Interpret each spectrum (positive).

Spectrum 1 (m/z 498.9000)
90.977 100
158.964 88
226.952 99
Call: Reads as salt cluster ion (C7H3O10F6Na6+). RT = 7.1 min

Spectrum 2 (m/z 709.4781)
81.070 14 C6H9+
95.085 12 C7H11+
133.101 4 C10H13+
134.982 86 CH5NaO4P+
575.506 20 C37H67O4+
597.487 100
709.475 31 C38H71NaO8P+ precursor
Call: Ion C38H71NaO8P+, likely [M+Na]+ of C38H71O8P; structure open. RT = 7.1 min.
Chance of each structure for C38H71O8P [M+Na]+: CCCCCC=CCC=CCCCCCCCC(=O)OC(COC(=O)CCCCCCCCCCCCCCC)COP(=O)(O)OC: 30%; CCCCCC=CCC=CCCCCCCCC(=O)OCC(COP(=O)(O)OC)OC(=O)CCCCCCCCCCCCCCC (in silico): 5%; CCCCCCC=CCC=CCCCCCCCC(=O)OC(COC(=O)CCCCCCCCCCCCCC)COP(=O)(O)OC: 4%; CCCCCC=CCC=CCCCCCCCCCC(=O)OC(COC(=O)CCCCCCCCCCCCC)COP(=O)(O)OC: 3%; other: 58%

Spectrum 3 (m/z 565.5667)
281.295 30 C18H37N2+
282.279 100 C18H36NO+
299.305 22 C18H39N2O+
309.326 29 C20H41N2+
310.310 98 C20H40NO+
327.337 21 C20H43N2O+
565.567 18 C36H73N2O2+ precursor
Call: [M+H]+ of C36H72N2O2; probably N-[2-(hexadecanoylamino)ethyl]octadecanamide, CCCCCCCCCCCCCCCCCC(=O)NCCNC(=O)CCCCCCCCCCCCCCC or a near isomer. RT = 7.1 min.
Chance of each structure for C36H72N2O2 [M+H]+: N-[2-(hexadecanoylamino)ethyl]octadecanamide, CCCCCCCCCCCCCCCCCC(=O)NCCNC(=O)CCCCCCCCCCCCCCC: 73%; other: 27%

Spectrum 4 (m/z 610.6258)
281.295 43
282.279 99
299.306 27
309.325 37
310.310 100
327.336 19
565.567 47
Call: Losses from the precursor: C2H7N to 565.567. Ranked ion formulas (unconfirmed): C38H80N3O2+ 0.61. The first would be C38H79N3O2 as [M+H]+. Under C38H80N3O2+: main product ions: 565.567 C36H73N2O2+, 327.336 C20H43N2O+, 310.310 C20H40NO+, 309.325 C20H41N2+, 299.306 C18H39N2O+, 282.279 C18H36NO+, 281.295 C18H37N2+. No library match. RT = 7.1 min

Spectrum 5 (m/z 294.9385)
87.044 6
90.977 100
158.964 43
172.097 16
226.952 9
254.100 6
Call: Reads as inorganic or metal-containing ion. RT = 7.2 min

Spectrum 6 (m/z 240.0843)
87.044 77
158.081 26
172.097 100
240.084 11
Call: Low-mass fragments fit 87.044 C4H7O2+. Ranked ion formulas (unconfirmed): C9H15NNaO5+ 0.18. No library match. RT = 7.2 min

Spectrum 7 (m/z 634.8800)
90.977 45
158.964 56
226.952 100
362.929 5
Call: Reads as inorganic or metal-containing ion. RT = 7.2 min

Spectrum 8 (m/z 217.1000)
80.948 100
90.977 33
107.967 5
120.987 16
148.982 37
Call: Reads as inorganic or metal-containing ion. RT = 7.3 min

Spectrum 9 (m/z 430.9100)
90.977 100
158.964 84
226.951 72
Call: Reads as inorganic or metal-containing ion. RT = 7.3 min

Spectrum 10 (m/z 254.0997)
87.044 56 C4H7O2+
172.097 100 C8H14NO3+ (loss of C2H3NaO2)
194.079 6 C8H13NNaO3+ (loss of C2H4O2)
254.100 12 C10H17NNaO5+ precursor
Call: [M+Na]+ of C10H17NO5; best candidate, uncertain: 2-[acetyl(2-acetyloxyethyl)amino]ethyl acetate, CC(=O)OCCN(CCOC(C)=O)C(C)=O. Class: Carboxylic acids and derivatives. RT = 7.3 min.
Chance of each structure for C10H17NO5 [M+Na]+: 2-[acetyl(2-acetyloxyethyl)amino]ethyl acetate, CC(=O)OCCN(CCOC(C)=O)C(C)=O: 65%; other: 35%

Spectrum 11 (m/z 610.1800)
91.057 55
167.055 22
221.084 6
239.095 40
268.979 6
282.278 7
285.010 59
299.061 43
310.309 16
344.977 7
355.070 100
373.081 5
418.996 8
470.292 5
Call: Reads as siloxane background ion. RT = 7.4 min

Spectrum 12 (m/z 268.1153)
87.044 53 C4H7O2+
90.977 44
101.060 57 C5H9O2+
158.964 11
172.097 75 C8H14NO3+ (loss of C3H5NaO2)
186.112 100 C9H16NO3+ (loss of C2H3NaO2)
208.094 5 C9H15NNaO3+ (loss of C2H4O2)
268.115 25 C11H19NNaO5+ precursor
Call: Ion C11H19NNaO5+, likely [M+Na]+ of C11H19NO5; structure open. Class: Carboxylic acids and derivatives. Another ion of the same compound would help confirm this. RT = 7.4 min

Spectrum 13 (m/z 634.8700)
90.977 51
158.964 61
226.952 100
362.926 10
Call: Reads as inorganic or metal-containing ion. RT = 7.5 min

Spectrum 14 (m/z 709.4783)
81.070 10 C6H9+
95.085 15 C7H11+
109.101 11 C8H13+
134.982 100 CH5NaO4P+
439.205 4
440.206 4
453.238 9 C22H39NaO6P+
495.264 5
496.268 20
552.333 10
575.503 21
597.486 95
608.394 5
664.458 12
709.476 34 C38H71NaO8P+ precursor
Call: Ion C38H71NaO8P+, likely [M+Na]+ of C38H71O8P; structure open. RT = 7.5 min.
Chance of each structure for C38H71O8P [M+Na]+: CCCCCC=CCC=CCCCCCCCC(=O)OC(COC(=O)CCCCCCCCCCCCCCC)COP(=O)(O)OC: 30%; CCCC=CCC=CCCCCCCCC(=O)OC(COC(=O)CCCCCCCCCCCCCCCCC)COP(=O)(O)OC: 5%; CCCCCCC=CCC=CCCCCCCCC(=O)OC(COC(=O)CCCCCCCCCCCCCC)COP(=O)(O)OC: 5%; CCCCC=CCCCCCCCC(=O)OCC(COP(=O)(O)OC)OC(=O)CCCCCCCCCC=CCCCCCCCC: 4%; CCCCC=CCC=CCCCCCCCC(=O)OC(COC(=O)CCCCCCCCCCCCCCCC)COP(=O)(O)OC: 3%; other: 53%

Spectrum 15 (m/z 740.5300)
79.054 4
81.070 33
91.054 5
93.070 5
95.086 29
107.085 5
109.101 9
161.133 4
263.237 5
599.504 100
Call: Ranked ion formulas (unconfirmed): C41H74NO10+ 0.64. Under C41H74NO10+: main product ions: 599.504 C39H67O4+, 263.237 C18H31O+, 161.133 C12H17+, 109.101 C8H13+, 107.085 C8H11+, 95.086 C7H11+, 93.070 C7H9+, 91.054 C7H7+, 81.070 C6H9+, 79.054 C6H7+. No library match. RT = 7.6 min

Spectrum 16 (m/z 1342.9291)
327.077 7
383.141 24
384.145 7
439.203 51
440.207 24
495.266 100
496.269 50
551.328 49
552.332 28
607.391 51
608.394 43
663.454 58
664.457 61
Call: Tentative composition C84H130NO8P2+. Another ion of the same compound would help confirm this. Much of the strong signal is not assigned to this ion. RT = 7.6 min

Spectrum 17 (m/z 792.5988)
130.159 100 C8H20N+
146.982 10
792.597 86 C44H83NNaO9+ precursor
Call: A weak lead: HexCer 38:2;O3, C44H83NO9, [M+Na]+. Another ion of the same compound would help confirm this. RT = 7.7 min

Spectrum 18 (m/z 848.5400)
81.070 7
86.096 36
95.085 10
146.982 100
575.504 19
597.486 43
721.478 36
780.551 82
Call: Low-mass fragments fit 95.085 C7H11+, 86.096 C5H12N+, 81.070 C6H9+. No confident formula. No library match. RT = 7.7 min

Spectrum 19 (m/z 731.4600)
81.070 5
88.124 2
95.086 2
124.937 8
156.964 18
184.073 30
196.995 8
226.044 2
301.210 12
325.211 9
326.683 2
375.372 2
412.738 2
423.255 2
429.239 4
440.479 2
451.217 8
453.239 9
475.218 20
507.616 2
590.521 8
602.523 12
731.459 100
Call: Low-mass fragments fit 95.086 C7H11+, 81.070 C6H9+. No confident formula. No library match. RT = 7.7 min

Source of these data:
Source: Zea mays
Acquired on: Q-Exactive
Preparation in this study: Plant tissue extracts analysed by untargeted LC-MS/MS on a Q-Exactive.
Material: root
Treatment: uninoculated control
Time: time point T2
Title: Corn Time Laps II
